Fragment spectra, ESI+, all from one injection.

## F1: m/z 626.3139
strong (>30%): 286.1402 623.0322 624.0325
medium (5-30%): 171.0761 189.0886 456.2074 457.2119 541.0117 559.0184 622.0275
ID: Tentative composition C27H44N7O10+. Some main peaks are unassigned, so the spectrum may be mixed. Elutes at 2.2 min.

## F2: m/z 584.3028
strong (>30%): 155.0806 [C7H11N2O2+] 171.0775 244.1308 [C11H14N7+] 414.1972 [C17H28N5O7+] 415.2023
medium (5-30%): 86.0588 169.0965 [C8H13N2O2+] 286.1777 [C14H20N7+] 301.1517 339.1682 [C17H25NO6+•]
ID: Tentative composition C25H42N7O9+. Estimated probability 0.64. Elutes at 2.3 min.

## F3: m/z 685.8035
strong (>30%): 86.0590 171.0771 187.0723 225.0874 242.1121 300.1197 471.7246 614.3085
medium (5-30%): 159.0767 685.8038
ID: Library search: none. Formula: undetermined. Elutes at 2.4 min.

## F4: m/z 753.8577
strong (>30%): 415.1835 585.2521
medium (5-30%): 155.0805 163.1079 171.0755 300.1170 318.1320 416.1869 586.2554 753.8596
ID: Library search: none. Formula: undetermined. Small ions: 171.0755 C7H11N2O3+, 163.1079 C6H15N2O3+. Elutes at 2.5 min.

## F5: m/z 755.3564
strong (>30%): 415.1820 585.2523
medium (5-30%): 171.0775 268.1307 [C13H14N7+] 286.1437 [C17H20NO3+] 318.1311 416.1834 586.2590 [C26H40N3O12+] 587.2564 755.3536 [precursor]
ID: Tentative composition C32H51N8O13+. Estimated probability 0.68. Elutes at 2.5 min.

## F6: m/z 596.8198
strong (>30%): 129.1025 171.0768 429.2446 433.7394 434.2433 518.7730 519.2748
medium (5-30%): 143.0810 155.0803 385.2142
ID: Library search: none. Formula: undetermined. Precursor loses C6H6 to 518.7730. Small ions: 143.0810 C6H11N2O2+, 129.1025 C6H13N2O+. Elutes at 2.6 min.

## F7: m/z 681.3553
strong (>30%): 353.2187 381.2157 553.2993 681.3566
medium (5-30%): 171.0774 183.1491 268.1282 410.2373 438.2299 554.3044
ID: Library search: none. Formula: undetermined. Elutes at 2.6 min.

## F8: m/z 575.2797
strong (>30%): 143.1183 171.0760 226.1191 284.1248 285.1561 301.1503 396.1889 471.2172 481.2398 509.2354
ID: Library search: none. Formula: undetermined. Small ions: 171.0760 C7H11N2O3+, 143.1183 C7H15N2O+. Elutes at 2.7 min.

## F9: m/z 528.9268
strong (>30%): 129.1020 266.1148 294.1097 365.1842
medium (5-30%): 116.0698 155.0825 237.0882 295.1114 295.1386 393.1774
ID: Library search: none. Formula: undetermined. Small ions: 116.0698 C5H10NO2+. Elutes at 2.7 min.

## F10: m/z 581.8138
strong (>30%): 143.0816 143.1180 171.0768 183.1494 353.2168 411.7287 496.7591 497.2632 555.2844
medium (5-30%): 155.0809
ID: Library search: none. Formula: undetermined. Small ions: 143.1180 C7H15N2O+, 143.0816 C6H11N2O2+. Elutes at 2.8 min.

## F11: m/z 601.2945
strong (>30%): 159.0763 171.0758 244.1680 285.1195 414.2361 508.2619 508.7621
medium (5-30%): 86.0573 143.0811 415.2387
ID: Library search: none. Formula: undetermined. Small ions: 171.0758 C7H11N2O3+, 159.0763 C6H11N2O3+, 143.0811 C6H11N2O2+. Elutes at 2.9 min.

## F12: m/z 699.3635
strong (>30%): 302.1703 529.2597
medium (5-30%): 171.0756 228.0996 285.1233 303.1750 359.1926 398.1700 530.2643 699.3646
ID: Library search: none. Formula: undetermined. Small ions: 171.0756 C7H11N2O3+. Elutes at 2.9 min.

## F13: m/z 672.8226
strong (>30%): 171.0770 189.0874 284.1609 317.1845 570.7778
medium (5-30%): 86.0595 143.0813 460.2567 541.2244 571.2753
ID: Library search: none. Formula: undetermined. Small ions: 143.0813 C6H11N2O2+, 86.0595 C4H8NO+. Elutes at 3.0 min.

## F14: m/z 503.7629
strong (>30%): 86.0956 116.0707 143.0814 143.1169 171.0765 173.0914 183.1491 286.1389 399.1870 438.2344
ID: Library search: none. Formula: undetermined. Small ions: 173.0914 C7H13N2O3+, 171.0765 C7H11N2O3+, 143.0814 C6H11N2O2+, 116.0707 C5H10NO2+, 86.0956 C5H12N+. Commonly read as 86.0956 (leucine or isoleucine immonium), though other structures fit. Elutes at 3.0 min.

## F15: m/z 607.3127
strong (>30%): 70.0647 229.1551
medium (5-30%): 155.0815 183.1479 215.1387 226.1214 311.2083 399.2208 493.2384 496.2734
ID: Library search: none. Formula: undetermined. Small ions: 155.0815 C7H11N2O2+, 70.0647 C4H8N+. Commonly read as 70.0647 (proline immonium), though other structures fit. Elutes at 3.1 min.

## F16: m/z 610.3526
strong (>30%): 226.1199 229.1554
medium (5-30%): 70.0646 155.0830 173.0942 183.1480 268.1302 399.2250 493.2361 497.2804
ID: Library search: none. Formula: undetermined. Small ions: 70.0646 C4H8N+. Commonly read as 70.0646 (proline immonium), though other structures fit. Elutes at 3.1 min.

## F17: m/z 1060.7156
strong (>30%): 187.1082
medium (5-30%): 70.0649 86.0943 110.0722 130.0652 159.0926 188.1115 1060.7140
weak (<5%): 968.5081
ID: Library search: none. Formula: undetermined. Small ions: 130.0652 C9H8N+, 70.0649 C4H8N+. Elutes at 3.1 min.

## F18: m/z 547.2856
strong (>30%): 120.0814 [C8H10N+] 136.0764 [C8H10NO+] 137.0598 [C8H9O2+] 141.1035 169.0970 [C8H13N2O2+] 181.0501 234.1241 [C12H16N3O2+] 286.1765 [C13H24N3O4+]
medium (5-30%): 70.0649 [C4H8N+] 179.0699 [C10H11O3+]
ID: C26H39N6O7+; most likely C26H38N6O7 as [M+H]+. No structure assigned. Estimated probability 0.87. Elutes at 3.2 min.
Ranked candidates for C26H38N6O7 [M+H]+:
- CC(NC(=O)C1CCCN1C(=O)C(Cc1ccccc1)NC(=O)C(N)CC(N)=O)C(=O)NC(C(=O)O)C(C)C (in silico), p=17%
- none of these, p=83%

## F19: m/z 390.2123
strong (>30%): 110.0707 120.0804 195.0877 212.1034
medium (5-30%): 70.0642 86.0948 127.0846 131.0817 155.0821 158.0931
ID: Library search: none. Formula: undetermined. Small ions: 131.0817 C5H11N2O2+, 120.0804 C8H10N+, 110.0707 C5H8N3+. Commonly read as 120.0804 (phenylalanine immonium), 110.0707 (histidine immonium), though other structures fit. Elutes at 3.3 min.

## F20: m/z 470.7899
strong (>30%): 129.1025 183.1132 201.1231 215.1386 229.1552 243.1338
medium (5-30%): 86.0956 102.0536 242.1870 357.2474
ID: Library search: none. Formula: undetermined. Small ions: 129.1025 C6H13N2O+, 86.0956 C5H12N+. Commonly read as 86.0956 (leucine or isoleucine immonium), though other structures fit. Elutes at 3.5 min.

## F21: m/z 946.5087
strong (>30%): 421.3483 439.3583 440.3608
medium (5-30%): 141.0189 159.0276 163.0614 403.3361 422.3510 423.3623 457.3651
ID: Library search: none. Formula: undetermined. Small ions: 141.0189 C6H5O4+. Elutes at 4.1 min.

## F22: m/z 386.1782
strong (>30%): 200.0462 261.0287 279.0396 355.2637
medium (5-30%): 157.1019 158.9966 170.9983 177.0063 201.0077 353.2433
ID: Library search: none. Formula: undetermined. Small ions: 157.1019 C12H13+. Elutes at 4.1 min.

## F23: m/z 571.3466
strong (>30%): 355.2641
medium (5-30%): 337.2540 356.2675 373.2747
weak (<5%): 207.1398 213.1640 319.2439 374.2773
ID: Ion formula C30H51O10+; adduct and structure open. Some main peaks are unassigned, so the spectrum may be mixed. Elutes at 4.2 min.

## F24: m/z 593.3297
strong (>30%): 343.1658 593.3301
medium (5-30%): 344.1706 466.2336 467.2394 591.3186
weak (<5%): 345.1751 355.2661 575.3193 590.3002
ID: Ion formula C30H50NaO10+; adduct and structure open. This ion alone may not settle the call. Elutes at 4.2 min.

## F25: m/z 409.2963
strong (>30%): 145.1014 [C11H13+] 147.1167 [C11H15+] 199.1482 [C15H19+] 213.1647 [C16H21+] 307.2424 [C23H31+] 325.2533 [C23H33O+ loss of CH8O4] 335.2379 343.2630 [C23H35O2+ loss of CH6O3] 353.2475 371.2566
ID: Tentative composition C24H41O5+. Likely class: Steroids and steroid derivatives. Estimated probability 0.80. Elutes at 4.2 min.

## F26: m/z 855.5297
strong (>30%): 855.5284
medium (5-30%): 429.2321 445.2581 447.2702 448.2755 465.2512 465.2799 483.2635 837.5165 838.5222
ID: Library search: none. Formula: undetermined. Precursor loses H2O to 837.5165. Elutes at 4.3 min.

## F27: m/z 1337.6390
strong (>30%): 109.0279 [C6H5O2+] 127.0387 [C6H7O3+] 169.0502 [C8H9O4+] 187.0605 [C8H11O5+] 247.0822 [C10H15O7+] 421.3480 [C30H45O+] 439.3578 [C30H47O2+] 457.3690 [C30H49O3+]
medium (5-30%): 440.3624 615.3880
ID: C63H101O30+; most likely C63H100O30 as [M+H]+. No structure assigned. Estimated probability 0.86. Elutes at 4.3 min.

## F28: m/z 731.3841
strong (>30%): 353.2483 [C24H33O2+] 371.2589 [C24H35O3+] 389.2679 [C24H37O4+]
medium (5-30%): 245.1550 271.1708 335.2383 [C24H31O+] 354.2513 372.2637 390.2712 407.2789 [C24H39O5+]
ID: C36H59O15+; most likely C36H58O15 as [M+H]+. No structure assigned. Likely class: Steroids and steroid derivatives. Estimated probability 0.82. Elutes at 4.4 min.
Ranked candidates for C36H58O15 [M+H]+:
- CC(CCC(=O)O)C1CCC2C3C(O)CC4CC(OC5OC(CO)C(OC6OC(CO)C(O)C(O)C6O)C(O)C5O)CCC4(C)C3CC(=O)C12C (in silico), p=7%
- CC(CCC(=O)OC1OC(COC2OC(CO)C(O)C(O)C2O)C(O)C(O)C1O)C1CCC2C3C(=O)CC4CC(O)CCC4(C)C3CC(O)C12C (in silico), p=4%
- none of these, p=89%

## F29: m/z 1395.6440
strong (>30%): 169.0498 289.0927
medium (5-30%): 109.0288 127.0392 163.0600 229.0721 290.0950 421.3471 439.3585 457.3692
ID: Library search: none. Formula: undetermined. Small ions: 127.0392 C6H7O3+, 109.0288 C6H5O2+. Elutes at 4.5 min.

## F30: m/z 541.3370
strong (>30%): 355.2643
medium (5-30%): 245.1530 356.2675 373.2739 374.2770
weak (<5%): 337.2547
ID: C29H49O9+; most likely C29H48O9 as [M+H]+. No structure assigned. Some main peaks are unassigned, so the spectrum may be mixed. Elutes at 4.9 min.

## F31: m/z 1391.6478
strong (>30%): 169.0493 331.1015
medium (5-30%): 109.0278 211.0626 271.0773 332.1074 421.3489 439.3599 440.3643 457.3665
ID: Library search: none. Formula: undetermined. Elutes at 5.0 min.

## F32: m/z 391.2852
strong (>30%): 147.1174 [C11H15+] 159.1177 [C12H15+] 173.1328 [C13H17+] 199.1477 [C15H19+] 337.2538 [C24H33O+ loss of 3 H2O] 355.2651
medium (5-30%): 145.1007 [C11H13+] 161.1327 [C12H17+] 319.2444 356.2665
ID: C24H39O4+; most likely C24H38O4 as [M+H]+. No structure assigned. Likely class: Steroids and steroid derivatives. Estimated probability 0.78. Elutes at 5.6 min.
Ranked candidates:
- CC(CCC(=O)O)C1CCC2C3CC(=O)C4CC(O)CCC4(C)C3CCC12C as [M+H]+, p=16%
- 3beta,7beta-Dihydroxychol-5-en-24-oic Acid, CC(CCC(=O)O)C1CCC2C3C(O)C=C4CC(O)CCC4(C)C3CCC12C as [M+H]+, p=6%
- Muricholic acid, CC(CCC(=O)O)C1CCC2C3C(O)C(O)C4CC(O)CCC4(C)C3CCC12C as [M+H-H2O]+, p=4%
- 12alpha-hydroxy-3-oxo-5beta-cholan-24-oate, CC(CCC(=O)O)C1CCC2C3CCC4CC(=O)CCC4(C)C3CC(O)C12C as [M+H]+, p=4%
- none of these, p=70%

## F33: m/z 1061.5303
strong (>30%): 1061.5300 [precursor]
medium (5-30%): 145.0503 [C6H9O4+] 423.3605 477.1222
weak (<5%): 85.0275 [C4H5O2+] 127.0377 147.0631 405.3544 478.1206 [C33H18O4+•] 933.4471
ID: Tentatively 3-Rha(1-2)Ara(1-2)GluA-22-DDMP Soyasaponenol B (NMR), CC1=C(O)C(=O)CC(OC2CC(C)(C)CC3C4=CCC5C6(C)CCC(OC7OC(C(=O)O)C(O)C(O)C7OC7OCC(O)C(O)C7OC7OC(C)C(O)C(O)C7O)C(C)(CO)C6CCC5(C)C4(C)CCC23C)O1 or a related isomer (C53H82O20, [M+Na]+). Likely class: Organooxygen compounds. Estimated probability 0.56. Elutes at 5.7 min.
Ranked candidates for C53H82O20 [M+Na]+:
- 3-Rha(1-2)Ara(1-2)GluA-22-DDMP Soyasaponenol B (NMR), CC1=C(O)C(=O)CC(OC2CC(C)(C)CC3C4=CCC5C6(C)CCC(OC7OC(C(=O)O)C(O)C(O)C7OC7OCC(O)C(O)C7OC7OC(C)C(O)C(O)C7O)C(C)(CO)C6CCC5(C)C4(C)CCC23C)O1, p=40%
- none of these, p=60%

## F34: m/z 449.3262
strong (>30%): 395.2957 [C27H39O2+ loss of 3 H2O] 413.3055 [C27H41O3+ loss of 2 H2O]
medium (5-30%): 147.1185 157.1033 213.1651 237.1618 252.1868 253.1911 396.2956 414.3114
ID: Tentative composition C27H45O5+. This ion alone may not settle the call. Estimated probability 0.69. Elutes at 5.8 min.

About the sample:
Species: Acinonyx jubatus
Instrument: maXis
Dataset: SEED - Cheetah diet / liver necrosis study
Keywords: cheetah, liver, diet, food, fecal
